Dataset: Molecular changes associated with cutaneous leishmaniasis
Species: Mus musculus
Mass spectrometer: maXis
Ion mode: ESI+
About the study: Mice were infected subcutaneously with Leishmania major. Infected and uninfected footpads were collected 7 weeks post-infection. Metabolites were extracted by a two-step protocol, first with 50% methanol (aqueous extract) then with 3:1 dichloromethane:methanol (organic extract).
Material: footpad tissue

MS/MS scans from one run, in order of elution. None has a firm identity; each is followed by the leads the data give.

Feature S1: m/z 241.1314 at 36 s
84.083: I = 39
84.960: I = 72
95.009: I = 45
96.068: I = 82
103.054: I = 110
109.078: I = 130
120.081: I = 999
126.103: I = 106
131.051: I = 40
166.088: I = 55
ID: [M+H]+ of C10H16N4O3; best candidate, uncertain: Anserine, Cn1cncc1CC(NC(=O)CCN)C(=O)O. A better scan would help confirm this.
Annotated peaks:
- 103.054: C8H7+
- 109.078: C6H9N2+
- 120.081: C8H10N+
- 126.103: C6H12N3+
- 166.088: C9H12NO2+
Possible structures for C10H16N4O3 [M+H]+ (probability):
- Anserine, Cn1cncc1CC(NC(=O)CCN)C(=O)O: 60%
- CC(N)C(=O)NC(Cc1cncn1C)C(=O)O: 4%
- none of these: 36%

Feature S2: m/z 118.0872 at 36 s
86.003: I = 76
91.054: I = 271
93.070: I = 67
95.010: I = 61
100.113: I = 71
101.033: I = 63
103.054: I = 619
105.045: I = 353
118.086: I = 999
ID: The ion is C5H12NO2+.

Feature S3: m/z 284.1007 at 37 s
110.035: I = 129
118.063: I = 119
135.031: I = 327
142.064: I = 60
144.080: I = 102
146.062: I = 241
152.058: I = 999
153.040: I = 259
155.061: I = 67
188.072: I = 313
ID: [M+H]+ of C10H13N5O5; a weak lead is Guanosine, Nc1nc2c(ncn2C2OC(CO)C(O)C2O)c(=O)[nH]1 or something close to it. Class: Purine nucleosides.
Annotated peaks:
- 110.035: C4H4N3O+
- 152.058: C5H6N5O+
- 153.040: C5H5N4O2+
Possible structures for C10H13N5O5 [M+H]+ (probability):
- Guanosine, Nc1nc2c(ncn2C2OC(CO)C(O)C2O)c(=O)[nH]1: 26%
- 7-beta-Ribofuranosylguanine, Nc1nc2ncn(C3OC(CO)C(O)C3O)c2c(=O)[nH]1: 11%
- Nc1nc2c(ncn2C2(O)COC(CO)C2O)c(=O)[nH]1: 3%
- none of these: 60%

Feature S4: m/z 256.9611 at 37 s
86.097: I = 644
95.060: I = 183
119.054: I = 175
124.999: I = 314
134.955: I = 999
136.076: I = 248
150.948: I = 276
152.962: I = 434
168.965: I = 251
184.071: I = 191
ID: Likely inorganic or metal-containing ion. A better scan would help confirm this.

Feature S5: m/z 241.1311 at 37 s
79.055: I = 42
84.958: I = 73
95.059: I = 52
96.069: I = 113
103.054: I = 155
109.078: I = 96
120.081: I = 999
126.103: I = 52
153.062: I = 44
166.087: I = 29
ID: [M+H]+ of C10H16N4O3; best candidate, uncertain: Anserine, Cn1cncc1CC(NC(=O)CCN)C(=O)O. A better scan would help confirm this.
Annotated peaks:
- 79.055: C6H7+
- 103.054: C8H7+
- 109.078: C6H9N2+
- 120.081: C8H10N+
- 126.103: C6H12N3+
Possible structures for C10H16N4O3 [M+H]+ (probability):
- Anserine, Cn1cncc1CC(NC(=O)CCN)C(=O)O: 56%
- CC(N)C(=O)NC(Cc1cncn1C)C(=O)O: 4%
- none of these: 40%

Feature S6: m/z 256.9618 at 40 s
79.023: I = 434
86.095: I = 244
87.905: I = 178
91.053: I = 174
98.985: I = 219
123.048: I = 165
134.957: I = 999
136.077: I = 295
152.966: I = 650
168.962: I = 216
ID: Likely inorganic or metal-containing ion. A better scan would help confirm this.

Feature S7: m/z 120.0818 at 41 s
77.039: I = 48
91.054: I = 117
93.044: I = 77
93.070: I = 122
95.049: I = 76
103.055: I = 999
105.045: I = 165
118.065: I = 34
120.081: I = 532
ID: The ion is C8H10N+. A better scan would help confirm this.
Annotated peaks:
- 77.039: C6H5+
- 91.054: C7H7+
- 93.070: C7H9+
- 103.055: C8H7+
- 120.081: C8H10N+ precursor

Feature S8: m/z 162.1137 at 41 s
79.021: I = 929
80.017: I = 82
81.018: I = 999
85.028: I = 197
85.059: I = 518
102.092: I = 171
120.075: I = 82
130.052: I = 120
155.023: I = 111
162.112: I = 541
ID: The ion is C7H16NO3+. Some main peaks are unassigned, so the spectrum may be mixed.

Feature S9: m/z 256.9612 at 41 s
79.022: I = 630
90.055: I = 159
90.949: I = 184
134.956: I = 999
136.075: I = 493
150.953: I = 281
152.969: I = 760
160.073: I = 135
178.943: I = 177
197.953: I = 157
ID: Likely inorganic or metal-containing ion. A better scan would help confirm this.

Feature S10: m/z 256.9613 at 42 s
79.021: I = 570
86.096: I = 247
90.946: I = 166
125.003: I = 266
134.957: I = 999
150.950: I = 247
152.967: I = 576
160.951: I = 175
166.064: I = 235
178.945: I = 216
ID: Likely inorganic or metal-containing ion. A better scan would help confirm this.

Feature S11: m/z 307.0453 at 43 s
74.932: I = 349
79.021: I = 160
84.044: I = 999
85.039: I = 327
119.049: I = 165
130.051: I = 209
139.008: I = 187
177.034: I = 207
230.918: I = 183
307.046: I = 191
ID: Fragments with one fitting formula: 85.039 C3H5N2O+.

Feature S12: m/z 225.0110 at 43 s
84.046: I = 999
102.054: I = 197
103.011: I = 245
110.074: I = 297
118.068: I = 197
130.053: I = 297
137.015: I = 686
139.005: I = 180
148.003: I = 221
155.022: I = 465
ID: Not annotated.

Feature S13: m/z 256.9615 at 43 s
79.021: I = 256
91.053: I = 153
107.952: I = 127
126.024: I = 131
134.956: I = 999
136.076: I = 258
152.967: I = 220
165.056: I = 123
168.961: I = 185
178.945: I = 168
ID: Likely inorganic or metal-containing ion. A better scan would help confirm this.

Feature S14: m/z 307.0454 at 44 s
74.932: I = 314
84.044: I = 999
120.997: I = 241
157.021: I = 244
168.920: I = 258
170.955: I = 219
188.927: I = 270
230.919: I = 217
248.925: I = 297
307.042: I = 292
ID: Not annotated.

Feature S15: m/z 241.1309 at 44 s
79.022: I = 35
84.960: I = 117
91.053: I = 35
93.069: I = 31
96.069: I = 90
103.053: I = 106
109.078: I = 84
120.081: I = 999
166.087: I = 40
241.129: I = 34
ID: Fragments with one fitting formula: 109.078 C6H9N2+. Candidate ion formulas, none certain: C8H22N2O4P+, score 0.10.

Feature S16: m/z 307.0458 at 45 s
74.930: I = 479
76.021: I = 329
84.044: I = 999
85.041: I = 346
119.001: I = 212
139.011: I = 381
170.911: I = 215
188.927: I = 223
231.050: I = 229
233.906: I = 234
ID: Fragments with one fitting formula: 85.041 C3H5N2O+.

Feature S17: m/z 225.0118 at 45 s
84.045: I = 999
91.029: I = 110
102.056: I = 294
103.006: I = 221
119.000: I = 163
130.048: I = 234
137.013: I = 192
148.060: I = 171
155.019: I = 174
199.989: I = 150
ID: Candidate ion formulas, none certain: C7H10KN2O2S+, score 0.25.

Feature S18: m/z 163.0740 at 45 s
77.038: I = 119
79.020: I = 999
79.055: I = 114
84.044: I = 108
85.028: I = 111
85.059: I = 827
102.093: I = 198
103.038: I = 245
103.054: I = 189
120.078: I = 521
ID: Neutral losses: C2H4O2 to 103.054, C6H6 to 85.028. Fragments with one fitting formula: 79.055 C6H7+.

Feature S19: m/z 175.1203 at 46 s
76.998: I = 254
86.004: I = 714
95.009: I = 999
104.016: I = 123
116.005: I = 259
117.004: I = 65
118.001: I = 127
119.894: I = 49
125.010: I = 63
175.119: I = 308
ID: The ion is C6H15N4O2+. Some main peaks are unassigned, so the spectrum may be mixed.

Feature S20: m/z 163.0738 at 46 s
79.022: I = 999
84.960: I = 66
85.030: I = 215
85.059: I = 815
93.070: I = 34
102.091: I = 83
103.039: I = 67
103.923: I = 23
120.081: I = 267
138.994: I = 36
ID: Fragments with one fitting formula: 85.030 C4H5O2+.

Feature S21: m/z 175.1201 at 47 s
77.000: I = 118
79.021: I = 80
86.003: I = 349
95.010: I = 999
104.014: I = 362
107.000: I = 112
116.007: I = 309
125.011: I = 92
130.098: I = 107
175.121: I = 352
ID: The ion is C6H15N4O2+.

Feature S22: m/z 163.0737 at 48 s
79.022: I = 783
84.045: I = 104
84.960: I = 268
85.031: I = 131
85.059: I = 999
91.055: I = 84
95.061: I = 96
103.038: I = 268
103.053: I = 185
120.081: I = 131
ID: Neutral losses: C2H4O2 to 103.053.

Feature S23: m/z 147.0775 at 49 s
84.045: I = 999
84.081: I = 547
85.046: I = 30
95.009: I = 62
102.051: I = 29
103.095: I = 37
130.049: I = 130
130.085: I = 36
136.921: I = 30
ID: Likely Glutamine, NC(=O)CCC(N)C(=O)O (C5H10N2O3, [M+H]+). Class: Carboxylic acids and derivatives.
Annotated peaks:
- 84.045: C4H6NO+
- 130.049: C5H8NO3+
Possible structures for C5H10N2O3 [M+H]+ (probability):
- Glutamine, NC(=O)CCC(N)C(=O)O: 76%
- none of these: 24%

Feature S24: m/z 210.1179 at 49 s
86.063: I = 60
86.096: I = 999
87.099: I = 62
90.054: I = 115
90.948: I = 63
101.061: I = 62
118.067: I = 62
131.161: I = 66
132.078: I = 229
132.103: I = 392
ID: Fragments with one fitting formula: 90.054 C3H8NO2+, 86.096 C5H12N+. Candidate ion formulas, none certain: C8H20NO3S+, score 0.15.

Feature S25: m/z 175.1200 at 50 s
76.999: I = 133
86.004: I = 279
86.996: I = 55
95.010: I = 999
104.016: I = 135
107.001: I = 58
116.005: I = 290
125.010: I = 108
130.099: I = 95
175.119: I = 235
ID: The ion is C6H15N4O2+. Some main peaks are unassigned, so the spectrum may be mixed.

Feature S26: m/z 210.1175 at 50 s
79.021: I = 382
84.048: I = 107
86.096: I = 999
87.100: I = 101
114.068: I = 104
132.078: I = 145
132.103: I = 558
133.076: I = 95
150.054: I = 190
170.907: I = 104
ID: Fragments with one fitting formula: 86.096 C5H12N+. Candidate ion formulas, none certain: C8H20NO3S+, score 0.15.

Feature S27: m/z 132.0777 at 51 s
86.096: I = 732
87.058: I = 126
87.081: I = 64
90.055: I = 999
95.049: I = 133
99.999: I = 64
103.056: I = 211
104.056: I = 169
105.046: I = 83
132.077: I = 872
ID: Likely Creatine, CN(CC(=O)O)C(=N)N (C4H9N3O2, [M+H]+).

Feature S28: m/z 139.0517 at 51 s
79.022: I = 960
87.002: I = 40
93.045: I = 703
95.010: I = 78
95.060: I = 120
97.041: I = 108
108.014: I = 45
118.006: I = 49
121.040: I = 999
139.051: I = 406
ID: Neutral losses: C2H2O to 97.041. Fragments with one fitting formula: 97.041 C4H5N2O+.

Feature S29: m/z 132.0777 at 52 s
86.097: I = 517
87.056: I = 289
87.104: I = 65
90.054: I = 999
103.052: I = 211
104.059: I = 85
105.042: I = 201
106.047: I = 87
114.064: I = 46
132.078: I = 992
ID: Likely Creatine, CN(CC(=O)O)C(=N)N (C4H9N3O2, [M+H]+). Class: Carboxylic acids and derivatives.
Annotated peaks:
- 87.056: C3H7N2O+
- 90.054: C3H8NO2+
- 132.078: C4H10N3O2+ precursor
Possible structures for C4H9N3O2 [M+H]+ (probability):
- Creatine, CN(CC(=O)O)C(=N)N: 84%
- 2-carbamimidamidopropanoic acid, CC(NC(=N)N)C(=O)O: 3%
- none of these: 13%

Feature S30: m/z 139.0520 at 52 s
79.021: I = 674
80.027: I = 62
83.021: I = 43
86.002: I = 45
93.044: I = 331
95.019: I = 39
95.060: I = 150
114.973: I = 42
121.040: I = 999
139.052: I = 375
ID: Ion formula probably C3H11N2O2S+. A better scan would help confirm this.

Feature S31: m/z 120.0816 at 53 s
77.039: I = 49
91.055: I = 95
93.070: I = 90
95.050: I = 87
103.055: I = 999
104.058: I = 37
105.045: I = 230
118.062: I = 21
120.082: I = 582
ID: The ion is C8H10N+. A better scan would help confirm this.
Annotated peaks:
- 77.039: C6H5+
- 91.055: C7H7+
- 93.070: C7H9+
- 103.055: C8H7+
- 120.082: C8H10N+ precursor

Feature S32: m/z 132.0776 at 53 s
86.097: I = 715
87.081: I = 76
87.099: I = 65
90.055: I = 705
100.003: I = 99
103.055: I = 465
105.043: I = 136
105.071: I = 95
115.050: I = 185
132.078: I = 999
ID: Likely Creatine, CN(CC(=O)O)C(=N)N (C4H9N3O2, [M+H]+).

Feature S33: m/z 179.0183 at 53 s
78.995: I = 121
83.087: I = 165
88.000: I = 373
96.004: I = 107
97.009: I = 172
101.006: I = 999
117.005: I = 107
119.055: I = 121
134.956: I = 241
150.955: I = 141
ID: Unknown.

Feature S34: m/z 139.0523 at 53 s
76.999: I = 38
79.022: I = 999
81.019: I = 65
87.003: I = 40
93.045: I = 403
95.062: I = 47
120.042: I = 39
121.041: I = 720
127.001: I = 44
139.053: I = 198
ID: Ion formula probably C3H11N2O2S+. A better scan would help confirm this.
